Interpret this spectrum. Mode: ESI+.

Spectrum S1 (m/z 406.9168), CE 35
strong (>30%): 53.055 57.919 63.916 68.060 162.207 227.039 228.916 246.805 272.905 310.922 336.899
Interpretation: Reads as inorganic or metal-containing ion. Estimated probability 0.65. Observed at 16.7 min.

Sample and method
Instrument: Q Exactive
Material: marine particulate matter on filter
Treatment: 13C7,15N-labelled homarine
Latitude and longitude as deposited: 48.15 N, 123.01 W
Time: 6 hours
Dose: 90 nM
Method: HILIC positive mode DDA
Setting: Puget Sound seawater, 8 m depth, summer
Project: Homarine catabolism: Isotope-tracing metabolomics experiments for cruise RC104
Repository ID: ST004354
